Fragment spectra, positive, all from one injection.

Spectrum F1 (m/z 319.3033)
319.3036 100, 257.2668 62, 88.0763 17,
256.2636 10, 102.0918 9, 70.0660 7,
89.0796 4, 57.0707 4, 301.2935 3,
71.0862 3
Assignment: Low-mass fragments fit 102.0918 C5H12NO+, 88.0763 C4H10NO+. No formula scored well. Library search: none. CE 27.5.

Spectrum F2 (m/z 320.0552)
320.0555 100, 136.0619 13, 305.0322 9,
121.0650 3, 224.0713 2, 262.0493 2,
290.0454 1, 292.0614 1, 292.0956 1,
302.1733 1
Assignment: Low-mass fragments fit 136.0619 C5H6N5+, 121.0650 C8H9O+. No formula scored well. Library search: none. CE 27.5.

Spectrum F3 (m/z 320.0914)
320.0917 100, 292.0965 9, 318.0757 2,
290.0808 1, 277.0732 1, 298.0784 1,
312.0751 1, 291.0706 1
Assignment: Likely Coptisine, c1c2c(cc3c1OCO3)-c1cc3ccc4c(c3c[n+]1CC2)OCO4 (C19H14NO4, [M]+). Likely class: Protoberberine alkaloids and derivatives. CE 27.5.
Assigned peaks: m/z 277.0732 C17H11NO3+•; m/z 290.0808 C18H12NO3+; m/z 292.0965 C18H14NO3+; m/z 320.0917 precursor
Ranked candidates for C19H14NO4 [M]+: Coptisine, c1c2c(cc3c1OCO3)-c1cc3ccc4c(c3c[n+]1CC2)OCO4, p=0.76; Pseudocoptisine, c1c2c(cc3c1OCO3)-c1cc3cc4c(cc3c[n+]1CC2)OCO4, p=0.07; C1=C2c3ccc4c(c3C=[N+]2CCc2cc3c(cc21)OCO3)OCO4, p=0.06; none of these, p=0.11

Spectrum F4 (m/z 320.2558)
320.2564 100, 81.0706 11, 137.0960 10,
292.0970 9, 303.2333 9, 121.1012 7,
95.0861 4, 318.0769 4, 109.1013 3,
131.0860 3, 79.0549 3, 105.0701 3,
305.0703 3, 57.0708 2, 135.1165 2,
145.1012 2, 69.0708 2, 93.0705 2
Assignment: Low-mass fragments fit 109.1013 C8H13+, 105.0701 C8H9+, 95.0861 C7H11+, 93.0705 C7H9+, 81.0706 C6H9+, 79.0549 C6H7+. No formula scored well. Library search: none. CE 27.5.

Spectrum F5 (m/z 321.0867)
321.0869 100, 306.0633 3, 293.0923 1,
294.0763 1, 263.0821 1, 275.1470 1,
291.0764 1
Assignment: C18H13N2O4+; most likely C18H12N2O4 as [M+H]+. No structure assigned. CE 27.5.
Assigned peaks: m/z 263.0821 C16H11N2O2+; m/z 291.0764 C17H11N2O3+; m/z 293.0923 C17H13N2O3+; m/z 294.0763 C17H12NO4+; m/z 306.0633 C17H10N2O4+•; m/z 321.0869 precursor

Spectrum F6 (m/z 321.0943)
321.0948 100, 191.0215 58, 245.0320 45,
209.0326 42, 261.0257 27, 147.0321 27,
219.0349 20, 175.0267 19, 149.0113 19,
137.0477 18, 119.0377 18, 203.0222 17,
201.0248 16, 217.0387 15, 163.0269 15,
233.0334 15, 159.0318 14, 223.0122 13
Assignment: No formula scored well. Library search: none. CE 27.5.

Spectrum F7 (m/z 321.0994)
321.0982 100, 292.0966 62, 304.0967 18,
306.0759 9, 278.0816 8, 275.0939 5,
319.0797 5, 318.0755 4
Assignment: Ranked ion formulas (unconfirmed): C16H18ClN2O3+, score 0.32. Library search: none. CE 27.5.

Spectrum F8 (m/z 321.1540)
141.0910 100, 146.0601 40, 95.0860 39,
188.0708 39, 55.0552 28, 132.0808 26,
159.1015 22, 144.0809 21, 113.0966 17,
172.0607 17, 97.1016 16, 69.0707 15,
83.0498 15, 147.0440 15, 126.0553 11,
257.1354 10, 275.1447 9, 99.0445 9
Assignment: Precursor loses C6H10O5 to 159.1015, C6H12O6 to 141.0910. Low-mass fragments fit 172.0607 C7H10NO4+, 159.1015 C8H15O3+, 144.0809 C10H10N+, 141.0910 C8H13O2+, 132.0808 C9H10N+, 126.0553 C6H8NO2+, 113.0966 C7H13O+, 99.0445 C5H7O2+, 97.1016 C7H13+, 95.0860 C7H11+, 83.0498 C5H7O+. No formula scored well. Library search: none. CE 27.5.

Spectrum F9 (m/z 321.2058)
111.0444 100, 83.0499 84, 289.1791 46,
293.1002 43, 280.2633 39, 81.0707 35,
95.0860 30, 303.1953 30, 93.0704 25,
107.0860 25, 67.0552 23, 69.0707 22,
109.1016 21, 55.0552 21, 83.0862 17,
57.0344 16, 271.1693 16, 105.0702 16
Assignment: A weak lead: FA 18:5;O2 methyl ester, C19H28O4, [M+H]+. CE 27.5.
Assigned peaks: m/z 55.0552 C4H7+; m/z 57.0344 C3H5O+; m/z 67.0552 C5H7+; m/z 69.0707 C5H9+; m/z 81.0707 C6H9+; m/z 83.0499 C5H7O+; m/z 83.0862 C6H11+; m/z 93.0704 C7H9+; m/z 95.0860 C7H11+; m/z 105.0702 C8H9+; m/z 107.0860 C8H11+; m/z 109.1016 C8H13+; m/z 111.0444 C6H7O2+; m/z 271.1693 C18H23O2+; m/z 289.1791 C18H25O3+; m/z 303.1953 C19H27O3+

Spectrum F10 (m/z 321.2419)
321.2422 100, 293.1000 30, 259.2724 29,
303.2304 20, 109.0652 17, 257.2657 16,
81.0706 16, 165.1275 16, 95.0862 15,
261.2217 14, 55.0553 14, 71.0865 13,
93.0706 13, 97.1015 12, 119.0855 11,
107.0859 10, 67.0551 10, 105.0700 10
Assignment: Composition C20H33O3+; not identified further. CE 27.5.
Assigned peaks: m/z 67.0551 C5H7+; m/z 71.0865 C5H11+; m/z 81.0706 C6H9+; m/z 93.0706 C7H9+; m/z 95.0862 C7H11+; m/z 97.1015 C7H13+; m/z 105.0700 C8H9+; m/z 107.0859 C8H11+; m/z 109.0652 C7H9O+; m/z 119.0855 C9H11+; m/z 165.1275 C11H17O+; m/z 261.2217 C18H29O+; m/z 321.2422 precursor

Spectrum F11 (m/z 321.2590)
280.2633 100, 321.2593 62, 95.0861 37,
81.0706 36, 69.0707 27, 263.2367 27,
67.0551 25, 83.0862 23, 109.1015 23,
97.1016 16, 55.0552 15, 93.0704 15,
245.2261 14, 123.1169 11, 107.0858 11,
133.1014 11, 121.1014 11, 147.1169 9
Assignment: Low-mass fragments fit 147.1169 C11H15+, 133.1014 C10H13+, 123.1169 C9H15+, 121.1014 C9H13+, 109.1015 C8H13+, 107.0858 C8H11+, 97.1016 C7H13+, 95.0861 C7H11+, 93.0704 C7H9+, 83.0862 C6H11+, 81.0706 C6H9+. No formula scored well. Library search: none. CE 27.5.

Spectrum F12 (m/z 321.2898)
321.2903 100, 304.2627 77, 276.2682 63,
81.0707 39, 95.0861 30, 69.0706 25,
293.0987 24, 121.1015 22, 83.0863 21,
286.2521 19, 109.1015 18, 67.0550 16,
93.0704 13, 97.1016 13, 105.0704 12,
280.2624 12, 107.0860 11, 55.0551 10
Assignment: Ion formula probably C20H37N2O+. CE 27.5.
Assigned peaks: m/z 55.0551 C4H7+; m/z 67.0550 C5H7+; m/z 69.0706 C5H9+; m/z 81.0707 C6H9+; m/z 83.0863 C6H11+; m/z 93.0704 C7H9+; m/z 95.0861 C7H11+; m/z 97.1016 C7H13+; m/z 105.0704 C8H9+; m/z 107.0860 C8H11+; m/z 109.1015 C8H13+; m/z 121.1015 C9H13+; m/z 276.2682 C19H34N+; m/z 286.2521 C20H32N+; m/z 304.2627 C20H34NO+; m/z 321.2903 precursor

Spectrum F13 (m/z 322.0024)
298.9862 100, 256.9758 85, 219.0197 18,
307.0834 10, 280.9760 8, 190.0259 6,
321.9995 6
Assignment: Likely inorganic or metal-containing ion. CE 27.5.

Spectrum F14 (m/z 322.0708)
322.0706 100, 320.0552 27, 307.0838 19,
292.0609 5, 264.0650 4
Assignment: Ion formula probably C18H12NO5+. CE 27.5.

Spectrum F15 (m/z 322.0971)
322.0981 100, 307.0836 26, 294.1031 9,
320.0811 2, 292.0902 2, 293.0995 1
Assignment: Ion formula probably C21H12N3O+. CE 27.5.

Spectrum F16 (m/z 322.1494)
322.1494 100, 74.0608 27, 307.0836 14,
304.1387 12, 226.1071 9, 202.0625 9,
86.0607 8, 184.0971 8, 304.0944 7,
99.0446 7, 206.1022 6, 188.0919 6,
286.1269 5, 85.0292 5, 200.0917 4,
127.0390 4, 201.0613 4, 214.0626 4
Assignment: Ion formula probably C13H24NO8+. CE 27.5.
Assigned peaks: m/z 74.0608 C3H8NO+; m/z 85.0292 C4H5O2+; m/z 86.0607 C4H8NO+; m/z 99.0446 C5H7O2+; m/z 127.0390 C6H7O3+; m/z 184.0971 C9H14NO3+; m/z 188.0919 C8H14NO4+; m/z 200.0917 C9H14NO4+; m/z 201.0613 C5H13O8+; m/z 202.0625 C12H10O3+•; m/z 206.1022 C8H16NO5+; m/z 226.1071 C11H16NO4+; m/z 304.1387 C13H22NO7+; m/z 322.1494 precursor
Ranked candidates for C13H23NO8 [M+H]+: Salbostatin, OCC1=CC(NC2COC(CO)C(O)C2O)C(O)C(O)C1O, p=0.15; CC1OC(O)C(O)C(O)C1NC1C=C(CO)C(O)C(O)C1O, p=0.10; none of these, p=0.75

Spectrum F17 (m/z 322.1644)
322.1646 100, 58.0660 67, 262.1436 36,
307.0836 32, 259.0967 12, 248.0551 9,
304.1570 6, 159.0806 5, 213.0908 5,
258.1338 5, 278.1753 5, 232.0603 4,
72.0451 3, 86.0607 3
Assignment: Ion formula probably C17H24NO5+. CE 27.5.
Assigned peaks: m/z 58.0660 C3H8N+; m/z 72.0451 C3H6NO+; m/z 86.0607 C4H8NO+; m/z 159.0806 C11H11O+; m/z 213.0908 C14H13O2+; m/z 258.1338 C12H20NO5+; m/z 259.0967 C15H15O4+; m/z 262.1436 C15H20NO3+; m/z 278.1753 C16H24NO3+; m/z 322.1646 precursor

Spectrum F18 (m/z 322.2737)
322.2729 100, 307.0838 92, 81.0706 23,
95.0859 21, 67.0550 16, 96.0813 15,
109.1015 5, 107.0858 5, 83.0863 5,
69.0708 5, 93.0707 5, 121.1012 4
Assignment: Composition C20H36NO2+; not identified further. CE 27.5.

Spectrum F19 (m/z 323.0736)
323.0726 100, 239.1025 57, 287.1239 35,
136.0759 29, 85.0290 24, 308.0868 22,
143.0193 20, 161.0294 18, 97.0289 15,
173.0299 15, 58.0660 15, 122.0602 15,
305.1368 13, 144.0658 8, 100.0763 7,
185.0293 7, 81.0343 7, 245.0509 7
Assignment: Low-mass fragments fit 144.0658 C6H10NO3+, 136.0759 C8H10NO+, 122.0602 C7H8NO+, 100.0763 C5H10NO+, 97.0289 C5H5O2+, 85.0290 C4H5O2+. No formula scored well. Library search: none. CE 27.5.

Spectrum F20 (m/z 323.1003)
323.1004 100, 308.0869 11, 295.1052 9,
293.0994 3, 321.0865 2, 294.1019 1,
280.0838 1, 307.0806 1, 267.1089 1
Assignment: Ion formula probably C16H16N2NaO4+. CE 27.5.

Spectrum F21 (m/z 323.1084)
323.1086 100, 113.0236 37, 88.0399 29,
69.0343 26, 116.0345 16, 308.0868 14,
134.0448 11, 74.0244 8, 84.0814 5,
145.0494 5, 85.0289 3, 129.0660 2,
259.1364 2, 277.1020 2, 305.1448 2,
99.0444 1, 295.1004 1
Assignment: Ion formula probably C11H19N2O9+. CE 27.5.
Assigned peaks: m/z 69.0343 C4H5O+; m/z 74.0244 C2H4NO2+; m/z 84.0814 C5H10N+; m/z 85.0289 C4H5O2+; m/z 88.0399 C3H6NO2+; m/z 99.0444 C5H7O2+; m/z 113.0236 C5H5O3+; m/z 116.0345 C4H6NO3+; m/z 129.0660 C5H9N2O2+; m/z 134.0448 C4H8NO4+; m/z 145.0494 C6H9O4+; m/z 323.1086 precursor

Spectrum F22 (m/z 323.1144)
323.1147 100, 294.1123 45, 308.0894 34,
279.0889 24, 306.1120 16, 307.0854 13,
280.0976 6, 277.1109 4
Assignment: Ranked ion formulas (unconfirmed): C17H15N4O3+, score 0.18. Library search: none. CE 27.5.

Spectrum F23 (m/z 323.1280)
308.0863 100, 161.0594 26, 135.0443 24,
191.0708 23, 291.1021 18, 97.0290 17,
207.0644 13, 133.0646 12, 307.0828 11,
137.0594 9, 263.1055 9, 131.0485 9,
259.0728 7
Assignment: Ion formula probably C20H19O4+. CE 27.5.
Assigned peaks: m/z 97.0290 C5H5O2+; m/z 131.0485 C9H7O+; m/z 133.0646 C9H9O+; m/z 135.0443 C8H7O2+; m/z 137.0594 C8H9O2+; m/z 161.0594 C10H9O2+; m/z 191.0708 C11H11O3+; m/z 207.0644 C11H11O4+; m/z 291.1021 C19H15O3+

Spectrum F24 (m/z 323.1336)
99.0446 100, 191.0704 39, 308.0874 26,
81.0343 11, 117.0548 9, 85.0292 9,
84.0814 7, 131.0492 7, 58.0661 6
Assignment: C13H23O9+; most likely C13H22O9 as [M+H]+. No structure assigned. CE 27.5.
Assigned peaks: m/z 81.0343 C5H5O+; m/z 85.0292 C4H5O2+; m/z 99.0446 C5H7O2+; m/z 117.0548 C5H9O3+; m/z 131.0492 C9H7O+; m/z 191.0704 C11H11O3+

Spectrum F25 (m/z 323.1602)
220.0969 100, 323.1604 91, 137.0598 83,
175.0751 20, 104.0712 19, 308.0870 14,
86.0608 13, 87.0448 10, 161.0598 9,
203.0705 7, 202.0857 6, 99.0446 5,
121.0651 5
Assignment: Ion formula probably C16H23N2O5+. CE 27.5.
Assigned peaks: m/z 86.0608 C4H8NO+; m/z 87.0448 C4H7O2+; m/z 99.0446 C5H7O2+; m/z 104.0712 C4H10NO2+; m/z 121.0651 C8H9O+; m/z 137.0598 C8H9O2+; m/z 161.0598 C10H9O2+; m/z 175.0751 C11H11O2+; m/z 202.0857 C12H12NO2+; m/z 203.0705 C12H11O3+; m/z 220.0969 C12H14NO3+; m/z 323.1604 precursor

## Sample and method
Organism listed for the study: Coptis chinensis
Mass spectrometer: Q Exactive
Data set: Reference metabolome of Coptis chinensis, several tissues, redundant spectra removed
